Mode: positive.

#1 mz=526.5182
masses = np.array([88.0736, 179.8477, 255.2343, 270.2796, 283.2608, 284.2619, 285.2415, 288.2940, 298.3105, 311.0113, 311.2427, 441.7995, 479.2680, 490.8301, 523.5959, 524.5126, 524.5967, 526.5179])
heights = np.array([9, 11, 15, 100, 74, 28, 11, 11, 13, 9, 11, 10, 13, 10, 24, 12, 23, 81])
assignment = ["", "", "", "C17H36NO+", "C18H35O2+", "", "C17H33O3+", "", "C19H40NO+", "", "", "", "", "", "", "", "", "C33H68NO3+ precursor"]
Best ion formula, uncertain: C33H68NO3+. (p = 0.55). Observed at 9.7 min.

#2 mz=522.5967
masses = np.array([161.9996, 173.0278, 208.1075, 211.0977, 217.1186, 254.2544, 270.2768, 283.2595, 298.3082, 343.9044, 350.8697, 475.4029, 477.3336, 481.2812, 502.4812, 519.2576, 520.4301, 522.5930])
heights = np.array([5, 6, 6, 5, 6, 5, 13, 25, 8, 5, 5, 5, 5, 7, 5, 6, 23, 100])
Best ion formula, uncertain: C36H76N+. Observed at 9.7 min.

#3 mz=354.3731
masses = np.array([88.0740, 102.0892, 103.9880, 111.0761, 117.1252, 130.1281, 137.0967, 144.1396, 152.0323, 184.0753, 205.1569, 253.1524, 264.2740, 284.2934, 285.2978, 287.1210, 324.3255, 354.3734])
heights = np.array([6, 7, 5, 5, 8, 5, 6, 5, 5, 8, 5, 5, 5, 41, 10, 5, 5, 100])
C23H48NO+; most likely C23H47NO as [M+H]+. No structure assigned. Observed at 9.9 min.

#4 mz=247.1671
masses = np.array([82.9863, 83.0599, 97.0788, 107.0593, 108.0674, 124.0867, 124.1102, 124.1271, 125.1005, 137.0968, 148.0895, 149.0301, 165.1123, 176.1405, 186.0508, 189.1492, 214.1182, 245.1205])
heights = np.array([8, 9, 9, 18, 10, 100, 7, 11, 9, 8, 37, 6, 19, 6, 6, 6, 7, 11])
Possibly a dimer of the ion at 124.0867. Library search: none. Candidate ion formulas, none certain: C11H23N2O4+ (60% of fragment height); C16H23O2+ (27% of fragment height). Observed at 10.1 min.

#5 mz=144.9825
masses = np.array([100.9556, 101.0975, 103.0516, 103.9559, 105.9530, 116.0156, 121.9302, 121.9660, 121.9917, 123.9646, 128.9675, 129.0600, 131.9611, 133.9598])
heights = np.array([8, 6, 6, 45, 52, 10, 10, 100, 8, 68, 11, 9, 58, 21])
Reads as inorganic or metal-containing ion. (p = 0.80). Observed at 13.1 min.

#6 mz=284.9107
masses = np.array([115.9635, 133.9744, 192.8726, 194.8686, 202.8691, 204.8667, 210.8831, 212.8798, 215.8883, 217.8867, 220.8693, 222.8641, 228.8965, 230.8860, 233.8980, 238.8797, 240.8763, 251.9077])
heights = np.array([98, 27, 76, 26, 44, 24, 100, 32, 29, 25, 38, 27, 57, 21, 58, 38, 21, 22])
Reads as inorganic or metal-containing ion. (p = 0.80). Observed at 13.1 min.

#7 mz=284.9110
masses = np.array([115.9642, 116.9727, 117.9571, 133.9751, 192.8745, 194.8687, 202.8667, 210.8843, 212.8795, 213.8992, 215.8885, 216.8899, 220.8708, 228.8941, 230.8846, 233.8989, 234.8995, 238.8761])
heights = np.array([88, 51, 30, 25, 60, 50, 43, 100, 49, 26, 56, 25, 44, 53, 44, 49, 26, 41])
Reads as inorganic or metal-containing ion. (p = 0.80). Observed at 13.5 min.

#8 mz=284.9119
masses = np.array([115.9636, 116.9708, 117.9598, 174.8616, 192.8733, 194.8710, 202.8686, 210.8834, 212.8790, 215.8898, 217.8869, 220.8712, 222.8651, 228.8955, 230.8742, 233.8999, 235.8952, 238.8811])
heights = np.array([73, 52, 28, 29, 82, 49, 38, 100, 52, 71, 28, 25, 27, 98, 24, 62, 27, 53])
Reads as inorganic or metal-containing ion. (p = 0.80). Observed at 13.6 min.

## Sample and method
Organism: Homo sapiens
Mass spectrometer: maXis
Preparation in this study: Breast milk extracted with different solvents; C18 reversed-phase UHPLC, Bruker maXis Impact, positive mode LC-MS/MS.
Sample: method: C18 RP-UHPLC, positive mode, maXis Impact; material: breast milk
Dataset: Breast Milk metabolomics - Solvent Screen
